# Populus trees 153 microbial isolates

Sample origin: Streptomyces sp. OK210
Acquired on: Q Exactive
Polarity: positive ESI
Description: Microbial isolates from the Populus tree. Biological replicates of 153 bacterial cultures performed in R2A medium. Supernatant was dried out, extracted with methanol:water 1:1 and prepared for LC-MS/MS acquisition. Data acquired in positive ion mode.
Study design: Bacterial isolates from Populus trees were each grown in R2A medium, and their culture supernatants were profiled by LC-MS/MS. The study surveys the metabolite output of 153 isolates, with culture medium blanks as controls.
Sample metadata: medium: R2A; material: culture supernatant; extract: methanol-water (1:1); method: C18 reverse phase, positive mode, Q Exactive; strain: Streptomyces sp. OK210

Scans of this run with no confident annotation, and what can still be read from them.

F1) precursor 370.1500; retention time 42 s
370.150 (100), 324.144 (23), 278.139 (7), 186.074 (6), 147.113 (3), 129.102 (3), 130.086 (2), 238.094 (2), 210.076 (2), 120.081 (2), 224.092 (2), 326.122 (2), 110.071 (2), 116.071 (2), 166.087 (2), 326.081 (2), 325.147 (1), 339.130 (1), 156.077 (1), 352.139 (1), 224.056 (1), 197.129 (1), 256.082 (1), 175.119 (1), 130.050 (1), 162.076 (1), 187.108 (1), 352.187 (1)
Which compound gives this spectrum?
Mass differences fit CH2O2 to 324.144. By mass alone: 166.087 C9H12NO2+, 156.077 C6H10N3O2+, 147.113 C6H15N2O2+, 130.086 C6H12NO2+, 129.102 C6H13N2O+, 120.081 C8H10N+, 116.071 C5H10NO2+, 110.071 C5H8N3+.

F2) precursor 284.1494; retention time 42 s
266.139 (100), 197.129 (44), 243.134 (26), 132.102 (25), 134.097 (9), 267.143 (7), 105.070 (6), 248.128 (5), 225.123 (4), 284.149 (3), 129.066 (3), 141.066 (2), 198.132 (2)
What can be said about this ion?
Ion C14H22NO5+, likely [M+H]+ of C14H21NO5; structure open.
Peak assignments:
  m/z 284.149 precursor
  m/z 266.139 C14H20NO4+ (H2O lost)
  m/z 248.128 C14H18NO3+ (2 H2O lost)
  m/z 134.097 C9H12N+ (C5H10O5 lost)
  m/z 132.102 C6H14NO2+ (C8H8O3 lost)
  m/z 105.070 C8H9+ (C6H13NO5 lost)

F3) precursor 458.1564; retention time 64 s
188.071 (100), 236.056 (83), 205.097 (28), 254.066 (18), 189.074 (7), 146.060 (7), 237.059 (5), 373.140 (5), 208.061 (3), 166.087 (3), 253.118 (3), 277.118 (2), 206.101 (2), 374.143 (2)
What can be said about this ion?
Tentative formulas, best first: C22H24N3O8+ (92% of fragment height). Top candidate: [M+H]+ of C22H23N3O8. Assuming C22H24N3O8+: main product ions: 373.140 C19H21N2O6+, 254.066 C11H12NO6+, 236.056 C11H10NO5+, 205.097 C11H13N2O2+, 188.071 C11H10NO2+, 146.060 C9H8NO+.
